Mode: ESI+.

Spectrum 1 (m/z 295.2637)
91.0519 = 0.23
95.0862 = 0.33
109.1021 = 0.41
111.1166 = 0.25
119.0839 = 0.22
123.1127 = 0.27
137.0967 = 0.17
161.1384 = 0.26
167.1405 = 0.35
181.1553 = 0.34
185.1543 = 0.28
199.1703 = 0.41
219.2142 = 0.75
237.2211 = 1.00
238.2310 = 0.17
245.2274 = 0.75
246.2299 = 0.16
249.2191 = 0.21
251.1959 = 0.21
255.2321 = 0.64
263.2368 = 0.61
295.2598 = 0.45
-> A weak lead: FA 18:2 methyl ester, C19H34O2, [M+H]+. Confidence 0.58. Elutes at 7.1 min.
Peak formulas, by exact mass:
295.2598 C19H35O2+ precursor
263.2368 C18H31O+ loss of CH4O
255.2321 C16H31O2+ loss of C3H4
249.2191 C17H29O+ loss of C2H6O
245.2274 C18H29+ loss of CH6O2
237.2211 C16H29O+ loss of C3H6O
199.1703 C12H23O2+ loss of C7H12
185.1543 C11H21O2+ loss of C8H14
137.0967 C9H13O+ loss of C10H22O
111.1166 C8H15+ loss of C11H20O2
109.1021 C8H13+ loss of C11H22O2
95.0862 C7H11+

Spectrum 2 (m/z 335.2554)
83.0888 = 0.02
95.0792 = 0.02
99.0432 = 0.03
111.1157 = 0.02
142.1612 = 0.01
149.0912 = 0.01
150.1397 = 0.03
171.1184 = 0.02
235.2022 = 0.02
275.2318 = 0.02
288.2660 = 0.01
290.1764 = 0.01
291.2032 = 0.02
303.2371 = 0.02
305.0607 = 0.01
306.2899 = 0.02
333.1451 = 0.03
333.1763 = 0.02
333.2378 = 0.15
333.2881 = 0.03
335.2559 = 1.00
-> The ion is C19H36NaO3+. Another ion of the same compound would help confirm this. Elutes at 7.1 min.

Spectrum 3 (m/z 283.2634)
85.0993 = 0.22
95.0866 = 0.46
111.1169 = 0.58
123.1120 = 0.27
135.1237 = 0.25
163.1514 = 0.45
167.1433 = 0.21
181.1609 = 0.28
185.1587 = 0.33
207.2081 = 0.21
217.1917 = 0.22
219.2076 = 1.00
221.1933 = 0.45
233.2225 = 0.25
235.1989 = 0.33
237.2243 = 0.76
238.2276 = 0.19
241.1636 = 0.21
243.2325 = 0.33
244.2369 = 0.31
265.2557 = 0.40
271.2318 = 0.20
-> By mass alone: 111.1169 C8H15+, 95.0866 C7H11+. Formula: undetermined. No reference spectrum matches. Elutes at 7.2 min.

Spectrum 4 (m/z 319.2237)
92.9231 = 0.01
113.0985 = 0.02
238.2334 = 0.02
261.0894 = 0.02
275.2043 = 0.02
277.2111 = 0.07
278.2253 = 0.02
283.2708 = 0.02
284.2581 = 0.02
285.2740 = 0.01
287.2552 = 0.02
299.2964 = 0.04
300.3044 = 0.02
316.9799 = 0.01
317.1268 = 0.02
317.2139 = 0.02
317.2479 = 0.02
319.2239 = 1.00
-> Tentative composition C20H31O3+. This scan alone may not settle the call. Elutes at 7.2 min.

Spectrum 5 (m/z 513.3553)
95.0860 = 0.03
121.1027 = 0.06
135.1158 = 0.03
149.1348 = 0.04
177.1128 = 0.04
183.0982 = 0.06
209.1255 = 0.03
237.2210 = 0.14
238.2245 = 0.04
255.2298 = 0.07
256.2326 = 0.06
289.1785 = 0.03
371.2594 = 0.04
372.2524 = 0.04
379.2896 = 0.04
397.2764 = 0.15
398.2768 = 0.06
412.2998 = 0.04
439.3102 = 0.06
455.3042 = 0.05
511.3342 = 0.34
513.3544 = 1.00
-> Tentative composition C30H50NaO5+. Elutes at 7.2 min.

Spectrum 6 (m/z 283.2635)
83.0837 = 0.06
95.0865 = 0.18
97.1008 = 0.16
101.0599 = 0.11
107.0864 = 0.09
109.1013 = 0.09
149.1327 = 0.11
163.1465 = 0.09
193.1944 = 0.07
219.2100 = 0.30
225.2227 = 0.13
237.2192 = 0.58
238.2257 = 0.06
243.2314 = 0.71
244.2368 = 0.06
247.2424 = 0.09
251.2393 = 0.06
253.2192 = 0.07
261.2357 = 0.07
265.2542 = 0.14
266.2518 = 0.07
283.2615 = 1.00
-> The ion is C18H35O2+. Confidence 1.00. Elutes at 7.2 min.
Peak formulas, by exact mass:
283.2615 C18H35O2+ precursor
265.2542 C18H33O+ loss of H2O
247.2424 C18H31+ loss of 2 H2O
243.2314 C15H31O2+ loss of C3H4
237.2192 C16H29O+ loss of C2H6O
225.2227 C15H29O+ loss of C3H6O
219.2100 C16H27+ loss of C2H8O2
193.1944 C14H25+ loss of C4H10O2
149.1327 C11H17+ loss of C7H18O2
109.1013 C8H13+ loss of C10H22O2
107.0864 C8H11+ loss of C10H24O2
101.0599 C5H9O2+ loss of C13H26
97.1008 C7H13+ loss of C11H22O2
95.0865 C7H11+ loss of C11H24O2

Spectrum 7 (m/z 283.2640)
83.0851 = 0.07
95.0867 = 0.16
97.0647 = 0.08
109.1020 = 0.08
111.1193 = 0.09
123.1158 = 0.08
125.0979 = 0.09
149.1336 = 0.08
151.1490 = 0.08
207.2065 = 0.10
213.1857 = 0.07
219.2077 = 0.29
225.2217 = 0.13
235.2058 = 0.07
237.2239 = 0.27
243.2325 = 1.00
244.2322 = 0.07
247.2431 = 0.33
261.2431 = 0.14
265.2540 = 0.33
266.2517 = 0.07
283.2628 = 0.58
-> The ion is C18H35O2+. Likely class: Fatty Acyls. Confidence 1.00. Elutes at 7.2 min.
Peak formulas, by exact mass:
283.2628 C18H35O2+ precursor
265.2540 C18H33O+ loss of H2O
247.2431 C18H31+ loss of 2 H2O
243.2325 C15H31O2+ loss of C3H4
235.2058 C16H27O+ loss of C2H8O
225.2217 C15H29O+ loss of C3H6O
213.1857 C13H25O2+ loss of C5H10
151.1490 C11H19+ loss of C7H16O2
123.1158 C9H15+ loss of C9H20O2
109.1020 C8H13+ loss of C10H22O2
97.0647 C6H9O+ loss of C12H26O
95.0867 C7H11+ loss of C11H24O2
83.0851 C6H11+

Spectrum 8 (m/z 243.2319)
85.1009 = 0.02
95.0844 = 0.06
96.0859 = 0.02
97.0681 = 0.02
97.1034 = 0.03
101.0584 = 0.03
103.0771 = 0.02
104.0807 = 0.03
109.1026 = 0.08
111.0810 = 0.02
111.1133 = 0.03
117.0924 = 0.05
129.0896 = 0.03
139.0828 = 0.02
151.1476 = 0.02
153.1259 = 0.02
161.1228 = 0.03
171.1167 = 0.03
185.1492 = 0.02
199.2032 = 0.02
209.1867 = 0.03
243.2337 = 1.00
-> Likely formula C15H30O2 ([M+H]+, ion C15H31O2+). Elutes at 7.2 min.

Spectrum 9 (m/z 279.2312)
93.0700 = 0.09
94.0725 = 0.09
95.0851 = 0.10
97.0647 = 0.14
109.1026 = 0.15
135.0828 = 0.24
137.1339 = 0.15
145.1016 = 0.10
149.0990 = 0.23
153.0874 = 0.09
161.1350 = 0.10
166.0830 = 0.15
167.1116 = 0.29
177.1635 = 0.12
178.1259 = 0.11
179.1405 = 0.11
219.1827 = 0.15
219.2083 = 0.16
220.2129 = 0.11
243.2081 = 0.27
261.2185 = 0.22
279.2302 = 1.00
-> The ion is C18H31O2+. This scan alone may not settle the call. Elutes at 7.3 min.

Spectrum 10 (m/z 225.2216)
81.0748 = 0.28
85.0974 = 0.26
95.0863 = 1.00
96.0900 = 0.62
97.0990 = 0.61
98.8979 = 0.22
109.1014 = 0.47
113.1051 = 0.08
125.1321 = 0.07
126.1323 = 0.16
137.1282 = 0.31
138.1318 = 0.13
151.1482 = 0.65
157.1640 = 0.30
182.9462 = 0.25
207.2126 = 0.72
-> Tentative composition C15H29O+. Elutes at 7.3 min.

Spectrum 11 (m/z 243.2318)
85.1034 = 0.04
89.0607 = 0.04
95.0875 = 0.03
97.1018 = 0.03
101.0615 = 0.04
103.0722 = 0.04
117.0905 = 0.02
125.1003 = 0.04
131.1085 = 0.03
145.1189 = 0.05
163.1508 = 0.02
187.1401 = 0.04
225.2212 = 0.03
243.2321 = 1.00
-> The ion is C15H31O2+. Elutes at 7.3 min.

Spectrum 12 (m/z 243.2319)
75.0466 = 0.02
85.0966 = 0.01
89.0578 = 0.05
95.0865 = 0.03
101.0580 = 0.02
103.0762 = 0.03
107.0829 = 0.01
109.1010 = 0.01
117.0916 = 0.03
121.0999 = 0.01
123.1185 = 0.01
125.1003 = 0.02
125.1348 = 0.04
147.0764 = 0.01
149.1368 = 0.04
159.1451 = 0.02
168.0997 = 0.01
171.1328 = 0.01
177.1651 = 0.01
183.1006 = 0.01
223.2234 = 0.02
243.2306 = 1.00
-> Likely formula C15H30O2 ([M+H]+, ion C15H31O2+). Elutes at 7.3 min.

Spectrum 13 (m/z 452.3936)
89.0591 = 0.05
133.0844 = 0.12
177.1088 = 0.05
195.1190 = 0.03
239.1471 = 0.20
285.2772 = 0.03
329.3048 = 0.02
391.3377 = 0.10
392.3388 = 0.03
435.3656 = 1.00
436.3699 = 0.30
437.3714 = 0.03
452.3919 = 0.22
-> Tentatively CCCCCCCCCCCCCCOCCOCCOCCOCCOCCO or a related isomer (C24H50O6, [M+NH4]+). Confidence 0.65. Elutes at 7.4 min.
Ranked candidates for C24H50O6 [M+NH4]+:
65% CCCCCCCCCCCCCCOCCOCCOCCOCCOCCO
35% none of these
Peak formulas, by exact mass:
452.3919 C24H54NO6+ precursor
435.3656 C24H51O6+ loss of NH3
239.1471 C10H23O6+

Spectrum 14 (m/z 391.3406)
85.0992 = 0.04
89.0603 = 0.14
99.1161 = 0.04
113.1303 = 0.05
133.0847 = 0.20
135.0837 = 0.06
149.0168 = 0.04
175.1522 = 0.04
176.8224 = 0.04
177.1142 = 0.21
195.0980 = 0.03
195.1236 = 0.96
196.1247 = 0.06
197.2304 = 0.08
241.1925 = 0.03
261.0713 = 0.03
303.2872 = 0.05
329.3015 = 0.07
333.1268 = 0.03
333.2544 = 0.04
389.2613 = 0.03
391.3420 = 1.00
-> Likely formula C22H46O5 ([M+H]+, ion C22H47O5+). This scan alone may not settle the call. Confidence 0.89. Elutes at 7.4 min.
Ranked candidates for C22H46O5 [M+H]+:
47% 2-[2-[2-(2-tetradecoxyethoxy)ethoxy]ethoxy]ethanol, CCCCCCCCCCCCCCOCCOCCOCCOCCO
53% none of these
Peak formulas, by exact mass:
391.3420 C22H47O5+ precursor
303.2872 C18H39O3+ loss of C4H8O2
195.1236 C8H19O5+ loss of C14H28
99.1161 C7H15+

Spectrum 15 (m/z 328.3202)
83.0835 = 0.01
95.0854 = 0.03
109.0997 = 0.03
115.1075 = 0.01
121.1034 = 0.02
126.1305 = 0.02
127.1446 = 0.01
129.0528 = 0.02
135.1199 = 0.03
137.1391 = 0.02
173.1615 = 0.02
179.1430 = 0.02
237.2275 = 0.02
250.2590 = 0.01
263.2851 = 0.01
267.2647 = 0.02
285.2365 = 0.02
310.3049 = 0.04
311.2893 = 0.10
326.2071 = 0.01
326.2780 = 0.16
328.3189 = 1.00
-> The ion is C20H42NO2+. Elutes at 7.4 min.

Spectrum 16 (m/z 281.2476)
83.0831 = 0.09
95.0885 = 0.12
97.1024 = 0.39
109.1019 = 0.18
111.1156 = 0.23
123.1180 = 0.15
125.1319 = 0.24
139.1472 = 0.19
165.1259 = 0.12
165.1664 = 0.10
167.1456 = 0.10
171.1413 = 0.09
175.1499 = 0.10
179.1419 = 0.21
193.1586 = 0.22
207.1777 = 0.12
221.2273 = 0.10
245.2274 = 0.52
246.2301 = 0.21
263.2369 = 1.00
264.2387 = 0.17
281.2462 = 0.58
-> Likely formula C18H32O2 ([M+H]+, ion C18H33O2+). Likely class: Fatty Acyls. Confidence 0.82. Elutes at 7.5 min.
Peak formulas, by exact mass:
281.2462 C18H33O2+ precursor
263.2369 C18H31O+ loss of H2O
245.2274 C18H29+ loss of 2 H2O
221.2273 C16H29+ loss of C2H4O2
193.1586 C13H21O+ loss of C5H12O
179.1419 C12H19O+ loss of C6H14O
165.1259 C11H17O+ loss of C7H16O
139.1472 C10H19+ loss of C8H14O2
125.1319 C9H17+ loss of C9H16O2
111.1156 C8H15+ loss of C10H18O2
109.1019 C8H13+ loss of C10H20O2

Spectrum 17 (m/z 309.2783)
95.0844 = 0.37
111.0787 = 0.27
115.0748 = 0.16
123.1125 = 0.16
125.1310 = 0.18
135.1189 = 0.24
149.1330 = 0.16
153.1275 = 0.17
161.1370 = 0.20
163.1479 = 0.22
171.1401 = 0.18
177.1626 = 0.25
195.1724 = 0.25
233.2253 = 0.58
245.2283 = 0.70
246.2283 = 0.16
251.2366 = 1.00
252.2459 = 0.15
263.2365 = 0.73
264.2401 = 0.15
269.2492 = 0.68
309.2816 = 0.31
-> The ion is C20H37O2+. This scan alone may not settle the call. Confidence 0.96. Elutes at 7.5 min.
Peak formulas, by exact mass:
309.2816 C20H37O2+ precursor
269.2492 C17H33O2+ loss of C3H4
263.2365 C18H31O+ loss of C2H6O
251.2366 C17H31O+ loss of C3H6O
233.2253 C17H29+ loss of C3H8O2
195.1724 C13H23O+ loss of C7H14O
177.1626 C13H21+ loss of C7H16O2
163.1479 C12H19+ loss of C8H18O2
153.1275 C10H17O+ loss of C10H20O
149.1330 C11H17+ loss of C9H20O2
125.1310 C9H17+ loss of C11H20O2
115.0748 C6H11O2+ loss of C14H26
95.0844 C7H11+

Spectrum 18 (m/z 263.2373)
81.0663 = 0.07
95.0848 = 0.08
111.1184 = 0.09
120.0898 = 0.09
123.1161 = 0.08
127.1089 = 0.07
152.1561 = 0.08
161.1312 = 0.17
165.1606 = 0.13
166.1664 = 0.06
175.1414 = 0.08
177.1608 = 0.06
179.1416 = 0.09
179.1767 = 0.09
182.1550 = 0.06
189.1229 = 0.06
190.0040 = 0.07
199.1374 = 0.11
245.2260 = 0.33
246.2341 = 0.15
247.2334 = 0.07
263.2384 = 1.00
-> The ion is C18H31O+. Possibly formed in the source. Elutes at 7.5 min.

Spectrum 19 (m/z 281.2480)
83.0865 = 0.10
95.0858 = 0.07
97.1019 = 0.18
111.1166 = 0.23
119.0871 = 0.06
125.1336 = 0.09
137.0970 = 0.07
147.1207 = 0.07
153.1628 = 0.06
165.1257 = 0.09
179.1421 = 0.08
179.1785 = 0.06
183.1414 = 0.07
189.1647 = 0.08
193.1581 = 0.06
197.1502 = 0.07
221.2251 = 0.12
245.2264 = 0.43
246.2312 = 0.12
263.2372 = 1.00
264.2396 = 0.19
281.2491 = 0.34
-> Likely formula C18H32O2 ([M+H]+, ion C18H33O2+). Confidence 0.81. Elutes at 7.5 min.
Peak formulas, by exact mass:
281.2491 C18H33O2+ precursor
263.2372 C18H31O+ loss of H2O
245.2264 C18H29+ loss of 2 H2O
221.2251 C16H29+ loss of C2H4O2
193.1581 C13H21O+ loss of C5H12O
179.1785 C13H23+ loss of C5H10O2
179.1421 C12H19O+ loss of C6H14O
165.1257 C11H17O+ loss of C7H16O
153.1628 C11H21+ loss of C7H12O2
137.0970 C9H13O+ loss of C9H20O
111.1166 C8H15+ loss of C10H18O2
97.1019 C7H13+ loss of C11H20O2
95.0858 C7H11+ loss of C11H22O2
83.0865 C6H11+ loss of C12H22O2

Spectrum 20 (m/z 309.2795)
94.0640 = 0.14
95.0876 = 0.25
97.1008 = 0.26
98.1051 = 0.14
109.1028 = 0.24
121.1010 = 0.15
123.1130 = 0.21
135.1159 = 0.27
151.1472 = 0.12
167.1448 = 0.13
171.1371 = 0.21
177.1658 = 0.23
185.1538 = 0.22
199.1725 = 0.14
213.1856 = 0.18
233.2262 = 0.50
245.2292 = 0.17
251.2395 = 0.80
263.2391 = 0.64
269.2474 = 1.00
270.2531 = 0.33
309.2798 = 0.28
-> The ion is C20H37O2+. This scan alone may not settle the call. Elutes at 7.5 min.

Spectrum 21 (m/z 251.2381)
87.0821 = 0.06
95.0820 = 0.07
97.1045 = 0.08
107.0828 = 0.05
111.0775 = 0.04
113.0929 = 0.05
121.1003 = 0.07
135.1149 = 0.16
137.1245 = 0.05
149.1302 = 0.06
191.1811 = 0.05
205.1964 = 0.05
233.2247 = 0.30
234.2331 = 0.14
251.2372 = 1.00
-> Tentative composition C17H31O+. Elutes at 7.5 min.

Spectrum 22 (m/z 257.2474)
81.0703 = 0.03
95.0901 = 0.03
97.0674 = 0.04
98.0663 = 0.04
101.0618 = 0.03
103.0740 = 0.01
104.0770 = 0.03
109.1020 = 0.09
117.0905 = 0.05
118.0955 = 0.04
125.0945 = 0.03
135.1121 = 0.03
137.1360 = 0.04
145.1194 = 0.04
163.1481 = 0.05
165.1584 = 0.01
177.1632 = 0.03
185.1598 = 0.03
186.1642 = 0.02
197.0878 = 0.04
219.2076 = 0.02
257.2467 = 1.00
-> Likely formula C16H32O2 ([M+H]+, ion C16H33O2+). Elutes at 7.5 min.

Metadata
Sample origin: Homo sapiens
Instrument: maXis
Preparation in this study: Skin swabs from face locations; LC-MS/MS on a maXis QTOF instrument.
Material: facial skin swab
Treatment: Colgate facial cleanser
Time: day 14, 0 hours after use
Title: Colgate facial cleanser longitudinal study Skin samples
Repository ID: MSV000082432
